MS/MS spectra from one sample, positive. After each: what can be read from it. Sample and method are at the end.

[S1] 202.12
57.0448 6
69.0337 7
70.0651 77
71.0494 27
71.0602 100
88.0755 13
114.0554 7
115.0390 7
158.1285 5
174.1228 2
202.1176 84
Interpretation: Fragments with one fitting formula: 158.1285 C7H16N3O+, 115.0390 C5H7O3+, 114.0554 C5H8NO2+, 88.0755 C4H10NO+, 71.0602 C3H7N2+, 71.0494 C4H7O+, 70.0651 C4H8N+, 69.0337 C4H5O+, 57.0448 C2H5N2+. Possible markers: 70.0651 (proline immonium). No formula scored well. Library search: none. Retention time: 573 s.

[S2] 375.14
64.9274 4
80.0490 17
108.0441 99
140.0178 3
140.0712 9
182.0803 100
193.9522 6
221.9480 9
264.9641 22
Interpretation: Fragments with one fitting formula: 108.0441 C6H6NO+, 80.0490 C5H6N+. No formula scored well. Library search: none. Retention time: 573 s.

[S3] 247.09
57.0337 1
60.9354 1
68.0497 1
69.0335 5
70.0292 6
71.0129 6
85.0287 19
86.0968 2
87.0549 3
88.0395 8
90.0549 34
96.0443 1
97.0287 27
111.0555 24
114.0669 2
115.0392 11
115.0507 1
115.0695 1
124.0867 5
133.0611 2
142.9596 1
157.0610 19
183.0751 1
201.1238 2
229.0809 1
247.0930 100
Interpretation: Fragments with one fitting formula: 124.0867 C6H10N3+, 111.0555 C5H7N2O+, 90.0549 C3H8NO2+, 88.0395 C3H6NO2+, 87.0549 C3H7N2O+, 70.0292 C3H4NO+, 69.0335 C4H5O+. No formula scored well. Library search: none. Retention time: 575 s.

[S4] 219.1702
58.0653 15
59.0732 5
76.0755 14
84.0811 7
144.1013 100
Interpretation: Fragments with one fitting formula: 84.0811 C5H10N+, 76.0755 C3H10NO+, 58.0653 C3H8N+. No formula scored well. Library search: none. Retention time: 576 s.

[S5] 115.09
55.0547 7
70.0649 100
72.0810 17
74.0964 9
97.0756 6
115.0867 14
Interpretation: No formula scored well. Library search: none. Retention time: 579 s.

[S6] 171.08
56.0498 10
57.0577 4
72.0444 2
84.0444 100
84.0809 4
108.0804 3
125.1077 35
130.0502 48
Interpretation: No formula scored well. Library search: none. Retention time: 579 s.

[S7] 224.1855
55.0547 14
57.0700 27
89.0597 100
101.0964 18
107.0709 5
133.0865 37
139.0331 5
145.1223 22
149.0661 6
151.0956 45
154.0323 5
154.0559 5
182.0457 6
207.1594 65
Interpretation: No formula scored well. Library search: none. Retention time: 580 s.

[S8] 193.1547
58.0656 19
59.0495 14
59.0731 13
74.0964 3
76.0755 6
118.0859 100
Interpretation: Fragments with one fitting formula: 118.0859 C5H12NO2+, 76.0755 C3H10NO+, 59.0495 C3H7O+, 58.0656 C3H8N+. No formula scored well. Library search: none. Retention time: 580 s.

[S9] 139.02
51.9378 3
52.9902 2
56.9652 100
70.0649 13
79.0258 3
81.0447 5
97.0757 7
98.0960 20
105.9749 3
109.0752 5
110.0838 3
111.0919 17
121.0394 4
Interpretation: No formula scored well. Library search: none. Retention time: 582 s.

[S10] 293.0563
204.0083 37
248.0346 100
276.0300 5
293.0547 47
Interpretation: No formula scored well. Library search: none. Retention time: 582 s.

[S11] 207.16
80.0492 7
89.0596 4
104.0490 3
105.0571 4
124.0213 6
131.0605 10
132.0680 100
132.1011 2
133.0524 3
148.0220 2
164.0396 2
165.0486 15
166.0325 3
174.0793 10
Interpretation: Fragments with one fitting formula: 80.0492 C5H6N+. No formula scored well. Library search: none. Retention time: 582 s.

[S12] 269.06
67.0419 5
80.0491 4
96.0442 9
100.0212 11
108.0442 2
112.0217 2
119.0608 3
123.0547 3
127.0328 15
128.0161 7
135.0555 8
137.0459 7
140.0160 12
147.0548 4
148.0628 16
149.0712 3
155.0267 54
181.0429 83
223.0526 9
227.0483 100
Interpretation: Fragments with one fitting formula: 96.0442 C5H6NO+. No formula scored well. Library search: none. Retention time: 583 s.

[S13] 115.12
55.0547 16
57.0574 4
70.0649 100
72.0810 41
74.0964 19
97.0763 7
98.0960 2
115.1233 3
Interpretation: No formula scored well. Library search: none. Retention time: 584 s.

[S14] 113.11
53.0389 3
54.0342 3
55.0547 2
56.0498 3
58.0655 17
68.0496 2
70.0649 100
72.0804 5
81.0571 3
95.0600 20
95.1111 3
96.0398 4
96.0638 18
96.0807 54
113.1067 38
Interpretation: No formula scored well. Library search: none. Retention time: 584 s.

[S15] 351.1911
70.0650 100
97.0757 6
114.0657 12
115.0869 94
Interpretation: Fragments with one fitting formula: 115.0869 C5H11N2O+, 114.0657 C4H8N3O+, 97.0757 C5H9N2+, 70.0650 C4H8N+. Possible markers: 70.0650 (proline immonium). No formula scored well. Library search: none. Retention time: 584 s.

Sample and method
Sample origin: Homo sapiens
Instrument: Q Exactive
Run details: extract: chloroform/methanol/water (1:3:1); method: pHILIC, Q Exactive, positive mode MS/MS; clinical group: resistant hypertension patients; smoking: NonSmoker; material: urine
Project: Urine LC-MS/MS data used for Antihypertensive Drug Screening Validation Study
